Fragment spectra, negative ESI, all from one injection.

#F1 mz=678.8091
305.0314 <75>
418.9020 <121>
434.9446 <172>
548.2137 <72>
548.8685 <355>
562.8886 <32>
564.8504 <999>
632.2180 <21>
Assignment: Reads as inorganic or metal-containing ion. tR 560 s. Energy setting: 35.

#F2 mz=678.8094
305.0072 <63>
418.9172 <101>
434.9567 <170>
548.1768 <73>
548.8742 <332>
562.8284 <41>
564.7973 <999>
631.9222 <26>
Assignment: Reads as inorganic or metal-containing ion. tR 561 s. Energy setting: 35.

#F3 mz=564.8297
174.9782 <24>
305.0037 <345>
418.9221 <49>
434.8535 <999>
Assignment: Reads as inorganic or metal-containing ion. tR 562 s. Energy setting: 35.

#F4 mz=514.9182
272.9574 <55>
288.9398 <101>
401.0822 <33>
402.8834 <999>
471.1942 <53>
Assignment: Reads as inorganic or metal-containing ion. tR 563 s. Energy setting: 35.

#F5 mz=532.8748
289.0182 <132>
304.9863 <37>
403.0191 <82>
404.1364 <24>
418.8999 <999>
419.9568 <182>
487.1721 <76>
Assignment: Reads as inorganic or metal-containing ion. A better scan would help confirm this. tR 564 s. Energy setting: 35.

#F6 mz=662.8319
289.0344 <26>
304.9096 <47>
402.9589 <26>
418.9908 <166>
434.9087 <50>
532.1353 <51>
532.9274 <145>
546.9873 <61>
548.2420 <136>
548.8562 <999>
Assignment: Reads as inorganic or metal-containing ion. tR 565 s. Energy setting: 35.

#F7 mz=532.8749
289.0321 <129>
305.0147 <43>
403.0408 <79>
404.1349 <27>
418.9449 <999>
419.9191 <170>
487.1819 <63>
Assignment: Reads as inorganic or metal-containing ion. A better scan would help confirm this. tR 566 s. Energy setting: 35.

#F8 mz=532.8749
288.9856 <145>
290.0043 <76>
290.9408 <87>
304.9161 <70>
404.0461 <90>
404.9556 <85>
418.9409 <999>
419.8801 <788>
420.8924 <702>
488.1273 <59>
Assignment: Reads as inorganic or metal-containing ion. tR 566 s. Energy setting: 35.

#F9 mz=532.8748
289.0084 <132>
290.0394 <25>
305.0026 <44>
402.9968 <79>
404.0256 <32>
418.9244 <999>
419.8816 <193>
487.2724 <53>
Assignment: Reads as inorganic or metal-containing ion. A better scan would help confirm this. tR 568 s. Energy setting: 35.

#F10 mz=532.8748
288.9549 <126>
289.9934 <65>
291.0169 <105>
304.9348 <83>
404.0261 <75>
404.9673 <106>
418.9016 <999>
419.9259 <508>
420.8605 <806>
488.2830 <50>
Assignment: Reads as inorganic or metal-containing ion. tR 568 s. Energy setting: 35.

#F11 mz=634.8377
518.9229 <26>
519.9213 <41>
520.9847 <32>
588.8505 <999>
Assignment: Reads as inorganic or metal-containing ion. tR 568 s. Energy setting: 35.

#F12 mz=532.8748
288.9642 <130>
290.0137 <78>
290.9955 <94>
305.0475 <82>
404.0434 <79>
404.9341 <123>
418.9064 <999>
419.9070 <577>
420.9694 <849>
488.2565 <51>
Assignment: Reads as inorganic or metal-containing ion. tR 569 s. Energy setting: 35.

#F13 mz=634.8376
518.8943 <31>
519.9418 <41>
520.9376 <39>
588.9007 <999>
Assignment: Reads as inorganic or metal-containing ion. tR 570 s. Energy setting: 35.

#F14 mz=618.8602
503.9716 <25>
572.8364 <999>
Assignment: Reads as inorganic or metal-containing ion. tR 571 s. Energy setting: 35.

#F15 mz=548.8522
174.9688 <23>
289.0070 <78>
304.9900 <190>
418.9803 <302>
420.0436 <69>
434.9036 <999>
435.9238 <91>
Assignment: Reads as inorganic or metal-containing ion. tR 573 s. Energy setting: 35.

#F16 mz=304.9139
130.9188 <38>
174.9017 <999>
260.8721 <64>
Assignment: Reads as inorganic or metal-containing ion. tR 574 s. Energy setting: 35.

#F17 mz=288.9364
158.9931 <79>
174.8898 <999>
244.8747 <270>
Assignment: Reads as inorganic or metal-containing ion. tR 576 s. Energy setting: 35.

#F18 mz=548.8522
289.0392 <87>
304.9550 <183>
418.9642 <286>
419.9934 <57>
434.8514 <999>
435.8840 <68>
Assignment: Reads as inorganic or metal-containing ion. tR 577 s. Energy setting: 35.

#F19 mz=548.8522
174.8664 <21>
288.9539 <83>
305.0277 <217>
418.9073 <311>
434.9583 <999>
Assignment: Reads as inorganic or metal-containing ion. tR 577 s. Energy setting: 35.

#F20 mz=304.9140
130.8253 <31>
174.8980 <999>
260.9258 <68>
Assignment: Reads as inorganic or metal-containing ion. tR 578 s. Energy setting: 35.

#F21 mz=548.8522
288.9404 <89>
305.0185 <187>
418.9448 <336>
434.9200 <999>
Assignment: Reads as inorganic or metal-containing ion. tR 579 s. Energy setting: 35.

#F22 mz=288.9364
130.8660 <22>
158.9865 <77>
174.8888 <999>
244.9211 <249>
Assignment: Reads as inorganic or metal-containing ion. tR 579 s. Energy setting: 35.

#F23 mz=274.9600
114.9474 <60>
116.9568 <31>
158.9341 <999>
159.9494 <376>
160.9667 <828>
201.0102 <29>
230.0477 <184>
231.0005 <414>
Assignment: Reads as inorganic or metal-containing ion. The spectrum may be mixed. tR 580 s. Energy setting: 35.

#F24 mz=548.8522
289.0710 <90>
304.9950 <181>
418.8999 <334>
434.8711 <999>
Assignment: Reads as inorganic or metal-containing ion. tR 580 s. Energy setting: 35.

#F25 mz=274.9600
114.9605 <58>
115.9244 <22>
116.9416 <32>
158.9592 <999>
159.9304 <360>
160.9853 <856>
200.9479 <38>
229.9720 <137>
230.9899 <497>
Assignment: Reads as inorganic or metal-containing ion. tR 581 s. Energy setting: 35.

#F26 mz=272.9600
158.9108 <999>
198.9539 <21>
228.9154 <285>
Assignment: Reads as inorganic or metal-containing ion. tR 582 s. Energy setting: 35.

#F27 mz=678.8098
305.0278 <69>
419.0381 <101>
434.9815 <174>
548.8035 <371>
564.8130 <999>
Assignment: Reads as inorganic or metal-containing ion. tR 584 s. Energy setting: 35.

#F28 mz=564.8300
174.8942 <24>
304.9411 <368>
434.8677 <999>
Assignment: Reads as inorganic or metal-containing ion. tR 585 s. Energy setting: 35.

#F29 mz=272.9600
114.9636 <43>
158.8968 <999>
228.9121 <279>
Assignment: Reads as inorganic or metal-containing ion. tR 585 s. Energy setting: 35.

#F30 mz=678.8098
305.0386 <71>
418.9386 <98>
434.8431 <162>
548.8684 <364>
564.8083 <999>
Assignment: Reads as inorganic or metal-containing ion. tR 586 s. Energy setting: 35.

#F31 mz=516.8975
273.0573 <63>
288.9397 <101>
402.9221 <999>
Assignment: Reads as inorganic or metal-containing ion. tR 586 s. Energy setting: 35.

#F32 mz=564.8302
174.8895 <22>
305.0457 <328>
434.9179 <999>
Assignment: Reads as inorganic or metal-containing ion. tR 586 s. Energy setting: 35.

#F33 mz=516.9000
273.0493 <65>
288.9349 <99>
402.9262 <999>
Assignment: Reads as inorganic or metal-containing ion. tR 587 s. Energy setting: 35.

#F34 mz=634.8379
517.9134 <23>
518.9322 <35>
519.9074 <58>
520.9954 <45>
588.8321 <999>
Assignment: Reads as inorganic or metal-containing ion. tR 593 s. Energy setting: 35.

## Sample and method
Listed for the study as a whole: food metagenome, blank sample
Mass spectrometer: LTQ-FT (Thermo Fisher Scientific)
Sample metadata: organism: food metagenome; food: Cheese (Parmesan)
Data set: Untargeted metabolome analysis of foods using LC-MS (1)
